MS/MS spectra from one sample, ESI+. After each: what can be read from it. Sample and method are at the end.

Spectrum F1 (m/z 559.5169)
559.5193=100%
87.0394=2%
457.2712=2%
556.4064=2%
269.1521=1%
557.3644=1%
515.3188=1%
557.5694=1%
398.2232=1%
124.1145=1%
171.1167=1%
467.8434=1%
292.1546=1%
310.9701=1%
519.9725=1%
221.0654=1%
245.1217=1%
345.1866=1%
Tentative composition C34H68N2NaO2+. This ion alone may not settle the call. Retention time: 10.5 min.

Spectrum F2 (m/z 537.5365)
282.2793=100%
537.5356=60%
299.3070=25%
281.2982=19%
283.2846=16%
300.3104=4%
Likely formula C34H68N2O2 ([M+H]+, ion C34H69N2O2+). A better scan would help confirm this. Confidence 0.93. Retention time: 10.5 min.
Peak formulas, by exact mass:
  537.5356 C34H69N2O2+ precursor
  282.2793 C18H36NO+
Structure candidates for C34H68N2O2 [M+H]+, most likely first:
  N-[2-(hexadecanoylamino)ethyl]hexadecanamide, CCCCCCCCCCCCCCCC(=O)NCCNC(=O)CCCCCCCCCCCCCCC: 45%
  none of these: 55%

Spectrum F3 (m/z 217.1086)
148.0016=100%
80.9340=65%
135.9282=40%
Reads as inorganic or metal-containing ion. A better scan would help confirm this. Confidence 0.77. Retention time: 10.5 min.

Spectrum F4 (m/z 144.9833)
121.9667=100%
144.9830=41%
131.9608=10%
Reads as inorganic or metal-containing ion. Confidence 0.80. Retention time: 10.5 min.

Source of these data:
Sample origin: Homo sapiens
Mass spectrometer: maXis
Study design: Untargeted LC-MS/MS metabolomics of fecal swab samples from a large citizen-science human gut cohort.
Material: feces
Extract: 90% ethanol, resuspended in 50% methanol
Dataset: AmericanGut3K dataset
Keywords: Fecal
Accession: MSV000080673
